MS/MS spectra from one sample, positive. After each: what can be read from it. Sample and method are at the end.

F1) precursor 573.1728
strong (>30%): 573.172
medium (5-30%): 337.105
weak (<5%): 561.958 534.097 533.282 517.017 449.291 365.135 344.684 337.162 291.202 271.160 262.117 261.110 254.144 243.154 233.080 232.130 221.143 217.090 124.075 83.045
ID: Ion formula C30H30NaO10+; adduct and structure open. Another ion of the same compound would help confirm this. Elutes at 4.5 min.

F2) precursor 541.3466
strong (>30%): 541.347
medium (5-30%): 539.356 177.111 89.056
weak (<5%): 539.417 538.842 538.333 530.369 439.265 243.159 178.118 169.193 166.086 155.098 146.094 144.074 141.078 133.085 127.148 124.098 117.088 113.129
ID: Fragments with one fitting formula: 169.193 C12H25+, 144.074 C5H10N3O2+, 127.148 C9H19+. Elutes at 4.8 min.

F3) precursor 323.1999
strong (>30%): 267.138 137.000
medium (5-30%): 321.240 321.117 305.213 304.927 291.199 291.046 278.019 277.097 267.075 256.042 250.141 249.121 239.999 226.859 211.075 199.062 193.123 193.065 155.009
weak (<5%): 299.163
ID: Likely formula C15H31O5P ([M+H]+, ion C15H32O5P+). This scan alone may not settle the call. Elutes at 4.4 min.

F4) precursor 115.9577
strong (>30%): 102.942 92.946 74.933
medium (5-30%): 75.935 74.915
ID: Likely inorganic or metal-containing ion. This scan alone may not settle the call. Elutes at 6.3 min.

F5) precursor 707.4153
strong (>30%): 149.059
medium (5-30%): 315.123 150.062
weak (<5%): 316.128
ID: No confident match or formula. Elutes at 4.2 min.

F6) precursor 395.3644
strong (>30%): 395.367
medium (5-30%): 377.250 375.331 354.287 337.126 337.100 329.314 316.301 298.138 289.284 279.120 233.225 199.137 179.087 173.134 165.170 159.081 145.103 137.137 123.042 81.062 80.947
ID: Ion formula probably C29H47+. This scan alone may not settle the call. Elutes at 5.2 min.

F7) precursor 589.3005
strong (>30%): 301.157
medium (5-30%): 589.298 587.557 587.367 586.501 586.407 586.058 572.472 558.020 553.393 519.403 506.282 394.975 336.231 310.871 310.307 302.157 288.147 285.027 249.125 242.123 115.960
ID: Likely formula C33H40N4O6 ([M+H]+, ion C33H41N4O6+). This scan alone may not settle the call. Elutes at 5.9 min.
Ranked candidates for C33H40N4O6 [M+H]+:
- CCC1=C(C)C(=Cc2[nH]c(Cc3[nH]c(C=C4NC(=O)C(CC)=C4C)c(C)c3CCC(=O)O)c(CCC(=O)O)c2C)NC1=O 0.18
- CCC1=C(C)C(=Cc2[nH]c(Cc3[nH]c(C=C4NC(=O)C(C)=C4CC)c(C)c3CCC(=O)O)c(CCC(=O)O)c2C)NC1=O 0.14
- CCC1=C(C)C(=O)N=C1Cc1[nH]c(Cc2[nH]c(CC3=NC(=O)C(C)=C3CC)c(C)c2CCC(=O)O)c(CCC(=O)O)c1C 0.05
- CCC1=C(C)C(=O)NC1=Cc1[nH]c(Cc2[nH]c(CC3=NC(=O)C(C)=C3CC)c(CCC(=O)O)c2C)c(C)c1CCC(=O)O 0.03
- something else 0.60

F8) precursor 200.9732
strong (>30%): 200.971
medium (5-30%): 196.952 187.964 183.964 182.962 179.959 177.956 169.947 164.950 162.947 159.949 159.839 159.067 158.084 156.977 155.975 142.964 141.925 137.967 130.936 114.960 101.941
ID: Likely inorganic or metal-containing ion. This scan alone may not settle the call. Elutes at 7.4 min.

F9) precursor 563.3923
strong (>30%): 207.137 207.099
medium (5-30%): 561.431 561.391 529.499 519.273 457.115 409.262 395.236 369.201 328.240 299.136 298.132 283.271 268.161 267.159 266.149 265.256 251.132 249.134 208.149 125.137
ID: Not annotated. Elutes at 5.5 min.

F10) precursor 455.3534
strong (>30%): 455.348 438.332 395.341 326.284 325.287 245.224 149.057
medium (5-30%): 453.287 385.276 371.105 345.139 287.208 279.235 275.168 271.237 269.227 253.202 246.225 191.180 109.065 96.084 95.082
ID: Ion formula probably C30H47O3+. Some main peaks are unassigned, so the spectrum may be mixed. Elutes at 5.2 min.

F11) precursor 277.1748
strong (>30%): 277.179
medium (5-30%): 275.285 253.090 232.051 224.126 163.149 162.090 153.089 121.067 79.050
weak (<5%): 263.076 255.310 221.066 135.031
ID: Ion formula probably C15H26NaO3+. This scan alone may not settle the call. Elutes at 3.8 min.

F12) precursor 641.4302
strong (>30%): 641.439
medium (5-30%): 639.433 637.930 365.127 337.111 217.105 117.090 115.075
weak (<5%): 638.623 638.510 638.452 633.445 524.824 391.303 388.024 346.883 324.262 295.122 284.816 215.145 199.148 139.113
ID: Not annotated. Elutes at 5.6 min.

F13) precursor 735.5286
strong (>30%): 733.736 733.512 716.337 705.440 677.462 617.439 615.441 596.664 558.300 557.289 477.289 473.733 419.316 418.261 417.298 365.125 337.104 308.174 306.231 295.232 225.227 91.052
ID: Ion formula probably C37H76NaO12+. Another ion of the same compound would help confirm this. Elutes at 5.1 min.

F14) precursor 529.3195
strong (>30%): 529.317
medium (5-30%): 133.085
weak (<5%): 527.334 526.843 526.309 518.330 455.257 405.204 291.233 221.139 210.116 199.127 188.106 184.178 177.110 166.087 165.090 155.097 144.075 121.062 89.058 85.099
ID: Fragments with one fitting formula: 89.058 C4H9O2+, 85.099 C6H13+. Elutes at 4.7 min.

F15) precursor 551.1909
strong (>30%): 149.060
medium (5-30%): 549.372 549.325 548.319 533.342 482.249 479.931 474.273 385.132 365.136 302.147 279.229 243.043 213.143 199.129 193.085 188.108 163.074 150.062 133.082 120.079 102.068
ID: Likely formula C30H30O10 ([M+H]+, ion C30H31O10+). Class: Benzene and substituted derivatives. This scan alone may not settle the call. Elutes at 4.5 min.
Ranked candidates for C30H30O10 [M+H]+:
- O=C(OCCOCCOC(=O)c1ccccc1C(=O)OCCOCCOC(=O)c1ccccc1)c1ccccc1 (in silico) 0.19
- something else 0.81

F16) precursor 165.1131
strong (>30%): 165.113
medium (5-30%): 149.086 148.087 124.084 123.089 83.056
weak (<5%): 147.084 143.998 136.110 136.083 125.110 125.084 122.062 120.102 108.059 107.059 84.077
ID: Ion formula C8H13N4+; adduct and structure open. This scan alone may not settle the call. Elutes at 7.5 min.

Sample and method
Species: Homo sapiens
MS platform: maXis
Sample: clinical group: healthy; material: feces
Title: DrugMetabolism
